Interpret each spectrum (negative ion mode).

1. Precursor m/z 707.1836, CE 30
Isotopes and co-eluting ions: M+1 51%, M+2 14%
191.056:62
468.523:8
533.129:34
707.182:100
Tentative composition C32H35O18-. tR 124 s.
Possible structures for C32H36O18 [M-H]- (probability): O=C(OC1CC(O)(C(=O)O)CC(O)C1O)C1C(C(=O)OC2CC(O)(C(=O)O)CC(O)C2O)C(c2ccc(O)c(O)c2)C1c1ccc(O)c(O)c1 13%; not listed 87%
Peak formulas, by exact mass: m/z 191.056 C7H11O6-; m/z 533.129 C25H25O13-; m/z 707.182 C32H35O18- precursor

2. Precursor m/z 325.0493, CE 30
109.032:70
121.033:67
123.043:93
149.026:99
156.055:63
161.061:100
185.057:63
Composition C15H14ClO6-; not identified further. This scan alone may not settle the call. tR 125 s.

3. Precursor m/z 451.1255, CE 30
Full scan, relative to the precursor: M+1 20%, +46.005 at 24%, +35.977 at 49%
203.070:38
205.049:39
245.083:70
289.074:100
Composition C21H23O11-; not identified further. This scan alone may not settle the call. tR 126 s.

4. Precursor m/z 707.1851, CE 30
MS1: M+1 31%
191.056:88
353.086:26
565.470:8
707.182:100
Tentative composition C32H35O18-. tR 134 s.
Possible structures for C32H36O18 [M-H]- (probability): O=C(OC1CC(O)(C(=O)O)CC(O)C1O)C1C(C(=O)OC2CC(O)(C(=O)O)CC(O)C2O)C(c2ccc(O)c(O)c2)C1c1ccc(O)c(O)c1 35%; not listed 65%
Peak formulas, by exact mass: m/z 191.056 C7H11O6-; m/z 353.086 C16H17O9-; m/z 707.182 C32H35O18- precursor

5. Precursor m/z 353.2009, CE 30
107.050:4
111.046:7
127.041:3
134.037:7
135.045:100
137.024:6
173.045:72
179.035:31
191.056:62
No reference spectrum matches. Candidate ion formulas, none certain: C16H33O6S- 0.90. The first would be C16H34O6S as [M-H]-. Under C16H33O6S-: fragment formulas: 191.056 C7H11O6-, 173.045 C7H9O5-, 137.024 C7H5O3-, 135.045 C8H7O2-, 111.046 C6H7O2-. The spectrum may be mixed. tR 138 s.

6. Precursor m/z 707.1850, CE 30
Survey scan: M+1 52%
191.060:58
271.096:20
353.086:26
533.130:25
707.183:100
Composition C32H35O18-; not identified further. Class: Organooxygen compounds. tR 145 s.
Possible structures for C16H18O9 [2M-H]- (probability): Chlorogenic Acid, O=C(C=Cc1ccc(O)c(O)c1)OC1CC(O)(C(=O)O)CC(O)C1O 30%; not listed 70%
Peak formulas, by exact mass: m/z 271.096 C16H15O4-; m/z 353.086 C16H17O9-; m/z 533.130 C25H25O13-; m/z 707.183 C32H35O18- precursor

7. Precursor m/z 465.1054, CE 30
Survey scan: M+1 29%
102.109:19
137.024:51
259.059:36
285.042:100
Composition C21H21O12-; not identified further. This scan alone may not settle the call. tR 147 s.

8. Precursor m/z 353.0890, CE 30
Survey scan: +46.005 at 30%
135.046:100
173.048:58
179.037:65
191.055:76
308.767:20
Composition C16H17O9-; not identified further. This scan alone may not settle the call. tR 150 s.

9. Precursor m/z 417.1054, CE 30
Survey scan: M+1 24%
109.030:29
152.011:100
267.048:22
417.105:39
Likely formula C17H22O12 ([M-H]-, ion C17H21O12-). tR 153 s.
Possible structures for C17H22O12 [M-H]- (probability): O=C(O)c1cc(OC2OCC(O)C(O)C2OC2OCC(O)(CO)C2O)ccc1O 13%; not listed 87%
Peak formulas, by exact mass: m/z 109.030 C6H5O2-; m/z 152.011 C7H4O4-•; m/z 417.105 C17H21O12- precursor

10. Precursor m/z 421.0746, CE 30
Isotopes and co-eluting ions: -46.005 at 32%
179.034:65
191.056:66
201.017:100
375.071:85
Tentative composition C17H18NaO11-. This ion alone may not settle the call. tR 172 s.
Peak formulas, by exact mass: m/z 179.034 C9H7O4-; m/z 191.056 C7H11O6-; m/z 201.017 C9H6NaO4-

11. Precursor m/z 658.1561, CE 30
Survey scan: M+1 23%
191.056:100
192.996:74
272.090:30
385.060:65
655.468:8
Tentative composition C26H32N3O15S-. tR 174 s.
Peak formulas, by exact mass: m/z 191.056 C7H11O6-; m/z 192.996 C9H5O3S-; m/z 272.090 C12H16O7-•

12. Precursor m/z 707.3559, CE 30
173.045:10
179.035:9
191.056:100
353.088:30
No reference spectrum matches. Candidate ion formulas, none certain: C39H51N2O10- 0.20. The spectrum may be mixed. tR 176 s.

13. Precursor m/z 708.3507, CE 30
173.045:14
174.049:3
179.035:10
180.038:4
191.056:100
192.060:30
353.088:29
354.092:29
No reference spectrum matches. Formula: undetermined. The spectrum may be mixed. tR 181 s.

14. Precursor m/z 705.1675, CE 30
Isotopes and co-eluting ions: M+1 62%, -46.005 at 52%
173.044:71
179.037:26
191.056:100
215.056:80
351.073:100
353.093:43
Composition C32H33O18-; not identified further. Class: Organooxygen compounds. tR 182 s.
Peak formulas, by exact mass: m/z 191.056 C7H11O6-; m/z 215.056 C9H11O6-; m/z 353.093 C9H21O14-

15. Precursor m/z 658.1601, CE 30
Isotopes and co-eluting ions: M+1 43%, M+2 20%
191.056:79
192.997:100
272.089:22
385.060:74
Tentative composition C26H32N3O15S-. tR 183 s.
Possible structures for C26H33N3O15S [M-H]- (probability): NC(CCC(=O)NC(CSc1cc(C=CC(=O)OC2CC(O)(C(=O)O)CC(O)C2O)cc(O)c1O)C(=O)NCC(=O)O)C(=O)O (in silico) 10%; NC(CCC(=O)NC(CSc1c(C=CC(=O)OC2CC(O)(C(=O)O)CC(O)C2O)ccc(O)c1O)C(=O)NCC(=O)O)C(=O)O (in silico) 6%; not listed 84%
Peak formulas, by exact mass: m/z 191.056 C7H11O6-; m/z 192.997 C9H5O3S-; m/z 272.089 C10H14N3O6-; m/z 385.060 C16H17O9S-

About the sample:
Species: Ipomoea batatas
Instrument: Shimadzu LCMS-9030
Run details: extract: 80% methanol; method: reversed-phase C18, negative mode, Shimadzu LCMS-9030 qTOF; material: leaves; strain: Bellevue; sample source: leaves Biological Replication
Title: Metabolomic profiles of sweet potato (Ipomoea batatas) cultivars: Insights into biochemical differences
